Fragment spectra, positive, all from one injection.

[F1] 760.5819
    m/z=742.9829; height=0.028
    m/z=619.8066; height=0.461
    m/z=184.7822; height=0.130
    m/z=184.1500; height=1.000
Best ion formula, uncertain: C42H83NO8P+. A better scan would help confirm this. Much of the strong signal is not assigned to this ion. Retention time: 60.7 min.

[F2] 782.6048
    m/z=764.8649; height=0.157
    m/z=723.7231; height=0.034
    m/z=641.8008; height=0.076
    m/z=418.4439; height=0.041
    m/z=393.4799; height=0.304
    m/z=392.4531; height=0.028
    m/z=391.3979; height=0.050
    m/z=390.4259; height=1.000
Best ion formula, uncertain: C45H85NO7P+. A better scan would help confirm this. Much of the strong signal is not assigned to this ion. Retention time: 61.6 min.

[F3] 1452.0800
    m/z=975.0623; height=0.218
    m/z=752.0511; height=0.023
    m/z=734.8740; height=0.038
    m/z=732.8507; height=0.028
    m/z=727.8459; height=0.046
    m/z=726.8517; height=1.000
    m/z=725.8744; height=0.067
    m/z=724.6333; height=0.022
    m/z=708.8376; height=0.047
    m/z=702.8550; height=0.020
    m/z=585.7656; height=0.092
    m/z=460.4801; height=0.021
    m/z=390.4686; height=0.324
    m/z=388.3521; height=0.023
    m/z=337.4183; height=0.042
Best ion formula, uncertain: C82H153N2O14P2+. This ion alone may not settle the call. Much of the strong signal is not assigned to this ion. Retention time: 56.9 min.

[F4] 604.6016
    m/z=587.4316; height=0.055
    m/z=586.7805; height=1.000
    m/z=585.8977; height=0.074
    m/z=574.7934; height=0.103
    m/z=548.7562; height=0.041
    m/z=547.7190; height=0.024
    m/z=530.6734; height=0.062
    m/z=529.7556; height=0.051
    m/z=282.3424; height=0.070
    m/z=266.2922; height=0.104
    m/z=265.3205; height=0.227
Ion formula C40H78NO2+; adduct and structure open. A better scan would help confirm this. Retention time: 62.0 min.

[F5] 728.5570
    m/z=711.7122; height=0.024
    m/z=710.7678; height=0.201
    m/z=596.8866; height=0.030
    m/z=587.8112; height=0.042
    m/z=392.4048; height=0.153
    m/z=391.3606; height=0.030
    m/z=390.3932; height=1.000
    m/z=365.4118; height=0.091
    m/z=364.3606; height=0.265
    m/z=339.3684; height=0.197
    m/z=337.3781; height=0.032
Ion formula C41H79NO7P+; adduct and structure open. A better scan would help confirm this. Much of the strong signal is not assigned to this ion. Retention time: 60.7 min.

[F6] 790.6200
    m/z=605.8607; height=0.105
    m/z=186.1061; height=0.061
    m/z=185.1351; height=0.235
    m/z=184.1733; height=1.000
Best ion formula, uncertain: C47H84NO8+. Much of the strong signal is not assigned to this ion. Retention time: 58.7 min.

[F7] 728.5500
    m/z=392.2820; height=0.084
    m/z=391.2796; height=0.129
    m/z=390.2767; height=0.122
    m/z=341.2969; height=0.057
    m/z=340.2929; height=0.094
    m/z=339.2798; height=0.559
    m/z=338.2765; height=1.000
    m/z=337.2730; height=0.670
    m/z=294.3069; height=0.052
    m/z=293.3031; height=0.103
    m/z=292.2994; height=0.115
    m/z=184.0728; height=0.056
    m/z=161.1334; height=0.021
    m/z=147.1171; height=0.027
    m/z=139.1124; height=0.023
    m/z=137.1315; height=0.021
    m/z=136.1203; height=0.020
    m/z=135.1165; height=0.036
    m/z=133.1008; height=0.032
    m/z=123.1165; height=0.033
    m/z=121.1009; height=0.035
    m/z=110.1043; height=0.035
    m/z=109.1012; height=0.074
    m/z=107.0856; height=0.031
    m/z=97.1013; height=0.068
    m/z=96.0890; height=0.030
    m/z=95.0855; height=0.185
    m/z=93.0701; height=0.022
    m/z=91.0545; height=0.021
Fragments with one fitting formula: 109.1012 C8H13+, 97.1013 C7H13+, 95.0855 C7H11+. Retention time: 56.8 min.

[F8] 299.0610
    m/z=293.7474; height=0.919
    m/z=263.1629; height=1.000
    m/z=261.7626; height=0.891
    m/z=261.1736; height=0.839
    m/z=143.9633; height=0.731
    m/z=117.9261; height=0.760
Best ion formula, uncertain: C12H16N2O3PS+. Retention time: 56.2 min.

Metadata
Species: Homo sapiens
MS platform: LTQ Orbitrap Velos
Sample metadata: treatment: mock infection; time: 12 h; method: lipidomics LC-MS/MS positive mode, HSS T3 column, LTQ Orbitrap Velos; material: primary human airway epithelial cells
Dataset: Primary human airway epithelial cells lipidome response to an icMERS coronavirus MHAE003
